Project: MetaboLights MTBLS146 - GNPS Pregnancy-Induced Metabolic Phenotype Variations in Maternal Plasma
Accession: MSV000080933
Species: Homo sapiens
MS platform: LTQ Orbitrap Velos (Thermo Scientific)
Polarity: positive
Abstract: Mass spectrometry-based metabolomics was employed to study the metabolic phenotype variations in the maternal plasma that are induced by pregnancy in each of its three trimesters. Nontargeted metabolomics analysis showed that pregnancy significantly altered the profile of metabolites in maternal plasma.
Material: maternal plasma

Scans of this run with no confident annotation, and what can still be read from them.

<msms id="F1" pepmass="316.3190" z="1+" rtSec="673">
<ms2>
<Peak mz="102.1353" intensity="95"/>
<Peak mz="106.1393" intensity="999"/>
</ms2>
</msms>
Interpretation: Tentative composition C19H42NO2+. A better scan would help confirm this. Much of the strong signal is not assigned to this ion.

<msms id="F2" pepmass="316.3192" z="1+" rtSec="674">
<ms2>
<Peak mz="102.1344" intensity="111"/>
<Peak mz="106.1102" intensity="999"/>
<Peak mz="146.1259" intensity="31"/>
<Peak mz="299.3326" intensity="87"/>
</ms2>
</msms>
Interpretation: Tentative composition C19H42NO2+. A better scan would help confirm this. Much of the strong signal is not assigned to this ion.

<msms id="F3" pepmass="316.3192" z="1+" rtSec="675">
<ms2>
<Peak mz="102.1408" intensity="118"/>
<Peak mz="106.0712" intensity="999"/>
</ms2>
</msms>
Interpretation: Tentative composition C19H42NO2+. A better scan would help confirm this. Much of the strong signal is not assigned to this ion.

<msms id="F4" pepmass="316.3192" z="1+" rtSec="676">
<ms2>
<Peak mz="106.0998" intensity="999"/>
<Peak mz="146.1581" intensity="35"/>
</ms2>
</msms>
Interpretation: Tentative composition C19H42NO2+. A better scan would help confirm this. Much of the strong signal is not assigned to this ion.

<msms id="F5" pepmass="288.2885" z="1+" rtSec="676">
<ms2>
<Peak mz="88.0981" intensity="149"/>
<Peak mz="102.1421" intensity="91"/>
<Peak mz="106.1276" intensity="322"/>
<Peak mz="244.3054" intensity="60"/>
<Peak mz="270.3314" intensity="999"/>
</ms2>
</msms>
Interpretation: Tentative composition C17H38NO2+. A better scan would help confirm this. Much of the strong signal is not assigned to this ion.

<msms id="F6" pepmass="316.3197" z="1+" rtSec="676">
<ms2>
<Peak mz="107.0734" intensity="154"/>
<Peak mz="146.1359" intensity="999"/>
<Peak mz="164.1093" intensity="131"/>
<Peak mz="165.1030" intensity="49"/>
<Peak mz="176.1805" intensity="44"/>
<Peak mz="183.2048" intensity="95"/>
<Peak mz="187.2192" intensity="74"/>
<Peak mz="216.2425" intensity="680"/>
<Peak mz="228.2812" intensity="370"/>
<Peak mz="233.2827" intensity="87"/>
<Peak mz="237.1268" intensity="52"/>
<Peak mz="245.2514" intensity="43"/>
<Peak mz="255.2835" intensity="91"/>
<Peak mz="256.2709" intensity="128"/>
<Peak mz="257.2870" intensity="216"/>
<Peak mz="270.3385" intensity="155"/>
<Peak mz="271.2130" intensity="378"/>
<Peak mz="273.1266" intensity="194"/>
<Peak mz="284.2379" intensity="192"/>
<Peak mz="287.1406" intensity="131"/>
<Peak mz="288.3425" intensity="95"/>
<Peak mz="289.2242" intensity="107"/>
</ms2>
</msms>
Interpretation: Tentative composition C19H42NO2+. A better scan would help confirm this. Much of the strong signal is not assigned to this ion.

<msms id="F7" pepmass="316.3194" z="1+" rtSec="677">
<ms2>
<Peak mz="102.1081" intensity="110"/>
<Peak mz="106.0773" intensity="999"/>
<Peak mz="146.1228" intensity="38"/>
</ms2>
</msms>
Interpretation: Tentative composition C19H42NO2+. A better scan would help confirm this.

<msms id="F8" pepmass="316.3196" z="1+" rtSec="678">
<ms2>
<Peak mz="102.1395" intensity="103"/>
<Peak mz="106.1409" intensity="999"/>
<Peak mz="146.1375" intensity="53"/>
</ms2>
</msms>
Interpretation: Tentative composition C19H42NO2+. A better scan would help confirm this. Much of the strong signal is not assigned to this ion.
